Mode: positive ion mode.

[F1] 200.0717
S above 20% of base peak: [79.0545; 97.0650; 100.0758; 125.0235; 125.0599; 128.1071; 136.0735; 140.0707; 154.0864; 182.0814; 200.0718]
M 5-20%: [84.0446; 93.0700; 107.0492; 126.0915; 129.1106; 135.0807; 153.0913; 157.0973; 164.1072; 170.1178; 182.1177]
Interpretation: Likely formula C7H15NO2S ([M+Na]+, ion C7H15NNaO2S+). This ion alone may not settle the call. Confidence 0.89. Retention 0.6 min.
Annotated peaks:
  79.0545 C6H7+ (CH8NNaO2S lost)
  84.0446 C4H6NO+ (C3H9NaOS lost)
  93.0700 C7H9+ (H6NNaO2S lost)
  97.0650 C6H9O+ (CH6NNaOS lost)
  100.0758 C5H10NO+ (C2H5NaOS lost)
  107.0492 C7H7O+ (H8NNaOS lost)
  126.0915 C7H12NO+ (H3NaOS lost)
  128.1071 C7H14NO+ (HNaOS lost)
  136.0735 C6H11NNaO+ (CH4OS lost)
  200.0718 C7H15NNaO2S+ precursor

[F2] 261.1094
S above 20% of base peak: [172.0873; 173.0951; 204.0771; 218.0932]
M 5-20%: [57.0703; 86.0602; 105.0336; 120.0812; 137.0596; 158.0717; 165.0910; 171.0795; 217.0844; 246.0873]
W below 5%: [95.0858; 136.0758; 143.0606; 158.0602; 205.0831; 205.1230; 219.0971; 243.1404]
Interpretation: By mass alone: 86.0602 C4H8NO+, 57.0703 C4H9+. Retention 0.5 min.

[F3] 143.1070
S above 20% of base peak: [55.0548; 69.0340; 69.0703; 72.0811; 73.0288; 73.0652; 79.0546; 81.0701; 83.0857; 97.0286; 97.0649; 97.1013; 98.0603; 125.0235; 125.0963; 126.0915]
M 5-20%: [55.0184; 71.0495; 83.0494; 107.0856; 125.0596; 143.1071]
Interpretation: Likely formula C8H14O2 ([M+H]+, ion C8H15O2+). Confidence 0.79. Retention 0.5 min.
Annotated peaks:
  55.0184 C3H3O+ (C5H12O lost)
  55.0548 C4H7+ (C4H8O2 lost)
  69.0340 C4H5O+ (C4H10O lost)
  69.0703 C5H9+ (C3H6O2 lost)
  71.0495 C4H7O+ (C4H8O lost)
  73.0288 C3H5O2+ (C5H10 lost)
  73.0652 C4H9O+ (C4H6O lost)
  79.0546 C6H7+ (C2H8O2 lost)
  81.0701 C6H9+ (C2H6O2 lost)
  83.0494 C5H7O+ (C3H8O lost)
  83.0857 C6H11+ (C2H4O2 lost)
  97.0649 C6H9O+ (C2H6O lost)
  97.1013 C7H13+ (CH2O2 lost)
  107.0856 C8H11+ (2 H2O lost)
  125.0963 C8H13O+ (H2O lost)
  143.1071 C8H15O2+ precursor

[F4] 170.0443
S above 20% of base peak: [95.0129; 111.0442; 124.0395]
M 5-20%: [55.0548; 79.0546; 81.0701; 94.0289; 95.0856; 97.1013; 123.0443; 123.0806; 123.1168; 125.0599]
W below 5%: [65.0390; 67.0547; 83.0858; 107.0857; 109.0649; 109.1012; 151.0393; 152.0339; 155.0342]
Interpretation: Likely N-(2-furoyl)glycine, O=C(O)CNC(=O)c1ccco1 or a close isomer (C7H7NO4, [M+H]+). Confidence 0.78. Retention 0.4 min.
Chance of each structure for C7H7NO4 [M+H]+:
  N-(2-furoyl)glycine, O=C(O)CNC(=O)c1ccco1, p=0.41
  other, p=0.59
Annotated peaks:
  55.0548 C4H7+ (C3HNO4 lost)
  67.0547 C5H7+ (C2HNO4 lost)
  79.0546 C6H7+ (CHNO4 lost)
  94.0289 C5H4NO+ (C2H4O3 lost)
  95.0129 C5H3O2+ (C2H5NO2 lost)
  111.0442 C6H7O2+ (CHNO2 lost)
  124.0395 C6H6NO2+ (CH2O2 lost)
  152.0339 C7H6NO3+ (H2O lost)

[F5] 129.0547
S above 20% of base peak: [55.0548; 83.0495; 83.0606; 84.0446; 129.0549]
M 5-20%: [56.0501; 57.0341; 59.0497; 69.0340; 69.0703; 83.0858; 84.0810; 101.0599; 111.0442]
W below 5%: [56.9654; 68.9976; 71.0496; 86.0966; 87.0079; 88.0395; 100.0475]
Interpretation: Mass differences fit CO to 101.0599, CH2O2 to 83.0495, C2H4O2 to 69.0340, C2H2O3 to 55.0548. By mass alone: 84.0446 C4H6NO+, 83.0606 C4H7N2+, 69.0703 C5H9+, 59.0497 C3H7O+, 57.0341 C3H5O+, 56.0501 C3H6N+, 55.0548 C4H7+. Commonly read as 84.0446 (glutamate or glutamine fragment), though other structures fit. Retention 0.7 min.

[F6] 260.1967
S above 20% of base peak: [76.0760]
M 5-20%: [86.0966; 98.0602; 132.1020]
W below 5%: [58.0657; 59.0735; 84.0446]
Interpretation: Best ion formula, uncertain: C12H26N3O3+. Confidence 0.51. Retention 0.6 min.
Annotated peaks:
  58.0657 C3H8N+
  76.0760 C3H10NO+ (C9H16N2O2 lost)
  86.0966 C5H12N+ (C7H14N2O3 lost)
  98.0602 C5H8NO+ (C7H18N2O2 lost)
  132.1020 C6H14NO2+ (C6H12N2O lost)

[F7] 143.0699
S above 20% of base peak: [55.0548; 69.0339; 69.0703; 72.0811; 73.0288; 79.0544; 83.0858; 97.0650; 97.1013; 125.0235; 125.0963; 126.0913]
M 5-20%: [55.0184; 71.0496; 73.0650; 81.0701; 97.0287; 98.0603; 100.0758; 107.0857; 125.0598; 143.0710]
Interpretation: Likely formula C7H10O3 ([M+H]+, ion C7H11O3+). Confidence 0.72. Retention 0.5 min.
Annotated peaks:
  55.0184 C3H3O+ (C4H8O2 lost)
  55.0548 C4H7+ (C3H4O3 lost)
  69.0339 C4H5O+ (C3H6O2 lost)
  69.0703 C5H9+ (C2H2O3 lost)
  71.0496 C4H7O+ (C3H4O2 lost)
  73.0288 C3H5O2+ (C4H6O lost)
  73.0650 C4H9O+ (C3H2O2 lost)
  79.0544 C6H7+ (CH2O2 + H2O lost)
  81.0701 C6H9+ (CH2O3 lost)
  97.0287 C5H5O2+ (C2H6O lost)
  97.0650 C6H9O+ (CH2O2 lost)
  125.0598 C7H9O2+ (H2O lost)
  143.0710 C7H11O3+ precursor

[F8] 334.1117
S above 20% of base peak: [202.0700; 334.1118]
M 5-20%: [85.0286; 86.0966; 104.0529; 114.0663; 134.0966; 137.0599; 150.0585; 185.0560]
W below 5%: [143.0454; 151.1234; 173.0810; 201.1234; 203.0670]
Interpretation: Best ion formula, uncertain: C12H17N5NaO5+. This scan alone may not settle the call. Confidence 0.75. Retention 0.6 min.
Chance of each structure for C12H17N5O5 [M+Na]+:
  N2,N2-Dimethylguanosine, CN(C)c1nc2c(ncn2C2OC(CO)C(O)C2O)c(=O)[nH]1, p=0.17
  other, p=0.83
Annotated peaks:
  85.0286 C4H5O2+
  86.0966 C5H12N+
  114.0663 C4H8N3O+
  134.0966 C9H12N+
  137.0599 C8H9O2+ (C4H8N5NaO3 lost)
  151.1234 C9H15N2+ (C3H2N3NaO5 lost)
  185.0560 C7H9N2O4+ (C5H8N3NaO lost)
  202.0700 C7H9N5NaO+ (C5H8O4 lost)
  334.1118 C12H17N5NaO5+ precursor

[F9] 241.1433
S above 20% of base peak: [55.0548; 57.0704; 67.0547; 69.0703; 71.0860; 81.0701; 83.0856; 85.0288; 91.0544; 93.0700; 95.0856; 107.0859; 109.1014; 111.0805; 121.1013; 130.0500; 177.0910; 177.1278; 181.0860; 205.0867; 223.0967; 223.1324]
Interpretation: Likely formula C13H20O4 ([M+H]+, ion C13H21O4+). Confidence 0.77. Retention 0.5 min.
Annotated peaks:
  55.0548 C4H7+ (C9H14O4 lost)
  57.0704 C4H9+ (C9H12O4 lost)
  67.0547 C5H7+ (C8H14O4 lost)
  69.0703 C5H9+ (C8H12O4 lost)
  71.0860 C5H11+ (C8H10O4 lost)
  81.0701 C6H9+ (C7H12O4 lost)
  83.0856 C6H11+ (C7H10O4 lost)
  85.0288 C4H5O2+ (C9H16O2 lost)
  91.0544 C7H7+ (C6H14O4 lost)
  93.0700 C7H9+ (C6H12O4 lost)
  95.0856 C7H11+ (C6H10O4 lost)
  107.0859 C8H11+ (C5H10O4 lost)
  109.1014 C8H13+ (C5H8O4 lost)
  111.0805 C7H11O+ (C6H10O3 lost)
  121.1013 C9H13+ (C4H8O4 lost)
  177.0910 C11H13O2+ (C2H8O2 lost)
  177.1278 C12H17O+ (CH2O2 + H2O lost)
  181.0860 C10H13O3+ (C3H8O lost)
  223.1324 C13H19O3+ (H2O lost)

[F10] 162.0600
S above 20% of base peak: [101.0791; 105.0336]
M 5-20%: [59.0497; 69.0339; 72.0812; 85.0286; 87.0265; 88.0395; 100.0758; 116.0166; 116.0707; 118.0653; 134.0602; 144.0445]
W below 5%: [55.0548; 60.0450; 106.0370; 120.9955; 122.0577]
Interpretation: By mass alone: 116.0707 C5H10NO2+, 88.0395 C3H6NO2+, 85.0286 C4H5O2+, 72.0812 C4H10N+, 59.0497 C3H7O+. Retention 0.6 min.

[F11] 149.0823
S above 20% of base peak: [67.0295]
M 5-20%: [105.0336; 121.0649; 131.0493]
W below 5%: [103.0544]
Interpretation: Best ion formula, uncertain: C7H9N4+. This ion alone may not settle the call. Confidence 0.64. Retention 0.5 min.
Annotated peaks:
  67.0295 C3H3N2+ (C4H6N2 lost)

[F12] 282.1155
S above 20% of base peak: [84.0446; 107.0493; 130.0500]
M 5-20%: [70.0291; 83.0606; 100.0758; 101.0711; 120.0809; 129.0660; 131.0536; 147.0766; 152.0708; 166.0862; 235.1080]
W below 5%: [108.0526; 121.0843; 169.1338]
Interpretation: Candidate ion formulas, none certain: C14H20NO3S+, score 0.38. By mass alone: 130.0500 C5H8NO3+, 120.0809 C8H10N+, 101.0711 C4H9N2O+, 84.0446 C4H6NO+, 83.0606 C4H7N2+, 70.0291 C3H4NO+. Commonly read as 120.0809 (phenylalanine immonium), 84.0446 (glutamate or glutamine fragment), though other structures fit. Retention 0.7 min.

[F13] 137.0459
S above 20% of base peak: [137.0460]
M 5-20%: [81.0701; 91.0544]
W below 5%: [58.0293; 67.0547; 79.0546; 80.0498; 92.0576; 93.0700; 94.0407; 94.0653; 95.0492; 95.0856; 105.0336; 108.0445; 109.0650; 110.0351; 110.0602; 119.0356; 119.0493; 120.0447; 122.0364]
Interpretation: Likely formula C5H4N4O ([M+H]+, ion C5H5N4O+). Retention 0.6 min.

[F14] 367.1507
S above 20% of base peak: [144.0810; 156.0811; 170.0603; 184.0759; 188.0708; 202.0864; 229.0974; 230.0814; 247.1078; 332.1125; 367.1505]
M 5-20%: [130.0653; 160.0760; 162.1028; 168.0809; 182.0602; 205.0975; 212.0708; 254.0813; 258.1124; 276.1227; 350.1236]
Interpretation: Candidate ion formulas, none certain: C17H23N2O7+, score 0.87. Top candidate: [M+H]+ of C17H22N2O7. If C17H23N2O7+: assigned ions: 350.1236 C17H20NO7+, 332.1125 C17H18NO6+, 276.1227 C15H18NO4+, 258.1124 C15H16NO3+, 254.0813 C15H12NO3+, 247.1078 C13H15N2O3+, 230.0814 C13H12NO3+, 229.0974 C13H13N2O2+, 205.0975 C11H13N2O2+, 202.0864 C12H12NO2+, 188.0708 C11H10NO2+, 184.0759 C12H10NO+, 182.0602 C12H8NO+, 170.0603 C11H8NO+, 168.0809 C12H10N+, 160.0760 C10H10NO+, 156.0811 C11H10N+, 144.0810 C10H10N+, 130.0653 C9H8N+. Mass differences fit NH3 to 350.1236, H2O + NH3 to 332.1125, C6H10O5 to 205.0975. Retention 0.6 min.

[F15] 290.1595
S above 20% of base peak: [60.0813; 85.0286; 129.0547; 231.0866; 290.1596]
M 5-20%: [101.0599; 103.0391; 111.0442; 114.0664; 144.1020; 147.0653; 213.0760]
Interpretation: A weak lead: CAR 6:1;O2, C13H23NO6, [M+H]+. Confidence 0.75. Retention 0.6 min.
Annotated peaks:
  60.0813 C3H10N+
  85.0286 C4H5O2+
  101.0599 C5H9O2+ (C8H15NO4 lost)
  103.0391 C4H7O3+ (C9H17NO3 lost)
  111.0442 C6H7O2+ (C7H17NO4 lost)
  129.0547 C6H9O3+ (C7H15NO3 lost)
  144.1020 C7H14NO2+ (C6H10O4 lost)
  147.0653 C6H11O4+ (C7H13NO2 lost)
  213.0760 C10H13O5+ (C3H11NO lost)
  231.0866 C10H15O6+ (C3H9N lost)
  290.1596 C13H24NO6+ precursor

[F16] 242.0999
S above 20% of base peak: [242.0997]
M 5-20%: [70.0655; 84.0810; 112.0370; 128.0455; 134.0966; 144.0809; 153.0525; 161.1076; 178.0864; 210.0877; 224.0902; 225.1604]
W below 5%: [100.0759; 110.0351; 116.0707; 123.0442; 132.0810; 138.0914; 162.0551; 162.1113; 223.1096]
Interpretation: Ion formula C9H17NNaO5+; adduct and structure open. Confidence 0.99. Retention 0.6 min.
Annotated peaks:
  70.0655 C4H8N+ (C5H9NaO5 lost)
  84.0810 C5H10N+ (C4H7NaO5 lost)
  100.0759 C5H10NO+ (C4H7NaO4 lost)
  112.0370 C3H7NNaO2+ (C6H10O3 lost)
  116.0707 C5H10NO2+ (C4H7NaO3 lost)
  123.0442 C7H7O2+ (C2H10NNaO3 lost)
  132.0810 C9H10N+ (H7NaO5 lost)
  138.0914 C8H12NO+ (CH5NaO4 lost)
  153.0525 C6H10NaO3+ (C3H7NO2 lost)
  224.0902 C9H15NNaO4+ (H2O lost)
  242.0997 C9H17NNaO5+ precursor

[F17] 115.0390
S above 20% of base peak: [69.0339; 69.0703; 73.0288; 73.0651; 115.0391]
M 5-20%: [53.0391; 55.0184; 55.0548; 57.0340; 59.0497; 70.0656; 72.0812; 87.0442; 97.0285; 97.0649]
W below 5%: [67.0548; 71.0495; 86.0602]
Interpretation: Likely formula C5H6O3 ([M+H]+, ion C5H7O3+). Confidence 0.96. Retention 0.5 min.
Chance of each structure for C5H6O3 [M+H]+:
  CC1=C(O)C(=O)CO1, p=0.13
  2,3,4-Pentanetrione, CC(=O)C(=O)C(C)=O, p=0.04
  other, p=0.83
Annotated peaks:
  53.0391 C4H5+ (CH2O3 lost)
  55.0184 C3H3O+ (C2H4O2 lost)
  57.0340 C3H5O+ (C2H2O2 lost)
  59.0497 C3H7O+ (C2O2 lost)
  69.0339 C4H5O+ (CH2O2 lost)
  73.0288 C3H5O2+ (C2H2O lost)
  87.0442 C4H7O2+ (CO lost)
  97.0285 C5H5O2+ (H2O lost)
  115.0391 C5H7O3+ precursor

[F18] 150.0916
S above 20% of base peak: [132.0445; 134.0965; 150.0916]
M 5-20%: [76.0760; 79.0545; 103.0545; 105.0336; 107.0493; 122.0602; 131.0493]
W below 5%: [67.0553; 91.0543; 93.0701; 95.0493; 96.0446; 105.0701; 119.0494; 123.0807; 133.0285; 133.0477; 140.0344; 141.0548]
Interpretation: Ion formula C9H12NO+; adduct and structure open. Retention 0.6 min.

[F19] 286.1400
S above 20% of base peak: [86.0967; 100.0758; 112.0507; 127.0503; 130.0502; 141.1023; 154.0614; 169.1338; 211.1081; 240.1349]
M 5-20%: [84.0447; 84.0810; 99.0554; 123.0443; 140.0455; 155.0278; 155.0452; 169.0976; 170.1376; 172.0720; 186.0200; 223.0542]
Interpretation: Likely formula C12H19N3O5 ([M+H]+, ion C12H20N3O5+). Confidence 0.77. Retention 0.7 min.
Annotated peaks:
  84.0447 C4H6NO+
  84.0810 C5H10N+
  86.0967 C5H12N+
  99.0554 C4H7N2O+ (C8H13NO4 lost)
  100.0758 C5H10NO+ (C7H10N2O4 lost)
  112.0507 C4H6N3O+ (C8H14O4 lost)
  123.0443 C7H7O2+ (C5H13N3O3 lost)
  127.0503 C5H7N2O2+ (C7H13NO3 lost)
  130.0502 C5H8NO3+ (C7H12N2O2 lost)
  140.0455 C5H6N3O2+ (C7H14O3 lost)
  141.1023 C7H13N2O+ (C5H7NO4 lost)
  154.0614 C6H8N3O2+ (C6H12O3 lost)
  155.0452 C6H7N2O3+ (C6H13NO2 lost)
  169.0976 C8H13N2O2+ (C4H7NO3 lost)
  169.1338 C9H17N2O+ (C3H3NO4 lost)
  172.0720 C6H10N3O3+ (C6H10O2 lost)
  211.1081 C10H15N2O3+ (C2H5NO2 lost)
  240.1349 C11H18N3O3+ (CH2O2 lost)

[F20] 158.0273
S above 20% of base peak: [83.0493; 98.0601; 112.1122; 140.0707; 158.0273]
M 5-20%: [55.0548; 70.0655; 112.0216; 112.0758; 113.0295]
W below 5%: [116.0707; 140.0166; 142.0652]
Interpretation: Best ion formula, uncertain: C6H8NO2S+. The call may need more than this one scan. Confidence 0.76. Retention 0.6 min.
Chance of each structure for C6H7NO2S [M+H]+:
  Cc1ncsc1CC(=O)O, p=0.16
  2-(1-methylidene-1,3-thiazol-5-yl)acetic acid, C=S1C=NC=C1CC(=O)O, p=0.04
  other, p=0.80
Annotated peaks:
  55.0548 C4H7+ (C2HNO2S lost)
  70.0655 C4H8N+ (C2O2S lost)
  83.0493 C5H7O+ (CHNOS lost)
  98.0601 C5H8NO+ (COS lost)
  112.0216 C5H6NS+ (CH2O2 lost)
  158.0273 C6H8NO2S+ precursor

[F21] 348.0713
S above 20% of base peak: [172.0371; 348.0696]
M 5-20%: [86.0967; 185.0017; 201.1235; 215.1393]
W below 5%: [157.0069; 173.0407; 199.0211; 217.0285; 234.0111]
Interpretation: Likely formula C14H15NO8 ([M+Na]+, ion C14H15NNaO8+). Confidence 0.83. Retention 0.6 min.
Chance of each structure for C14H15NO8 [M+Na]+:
  Dihyroxy-1H-indole glucuronide I, O=C(O)C1OC(Oc2cc3[nH]ccc3cc2O)C(O)C(O)C1O, p=0.08
  O=C1Nc2ccccc2C1OC1OC(C(=O)O)C(O)C(O)C1O (in silico), p=0.05
  other, p=0.87
Annotated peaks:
  172.0371 C8H7NNaO2+ (C6H8O6 lost)
  199.0211 C6H8NaO6+ (C8H7NO2 lost)
  348.0696 C14H15NNaO8+ precursor

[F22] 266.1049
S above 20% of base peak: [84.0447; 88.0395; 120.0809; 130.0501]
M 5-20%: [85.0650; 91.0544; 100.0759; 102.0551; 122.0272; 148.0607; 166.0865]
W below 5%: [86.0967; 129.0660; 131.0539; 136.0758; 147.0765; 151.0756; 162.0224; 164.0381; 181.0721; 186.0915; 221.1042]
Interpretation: Likely formula C13H15NO5 ([M+H]+, ion C13H16NO5+). Confidence 0.73. Retention 0.6 min.
Annotated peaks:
  84.0447 C4H6NO+ (C9H10O4 lost)
  85.0650 C5H9O+ (C8H7NO4 lost)
  88.0395 C3H6NO2+ (C10H10O3 lost)
  91.0544 C7H7+ (C6H9NO5 lost)
  100.0759 C5H10NO+ (C8H6O4 lost)
  102.0551 C4H8NO2+ (C9H8O3 lost)
  120.0809 C8H10N+ (C5H6O5 lost)
  130.0501 C5H8NO3+ (C8H8O2 lost)
  136.0758 C8H10NO+ (C5H6O4 lost)
  148.0607 C5H10NO4+ (C8H6O lost)
  151.0756 C9H11O2+ (C4H5NO3 lost)
  166.0865 C9H12NO2+ (C4H4O3 lost)
  186.0915 C12H12NO+ (CH4O4 lost)

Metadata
Sample origin: Homo sapiens
Mass spectrometer: Q Exactive
Run details: material: urine; method: C18 positive ESI, Q Exactive; clinical group: healthy; extract: methanol
Dataset: Amerindians UrbanizationGradient
MassIVE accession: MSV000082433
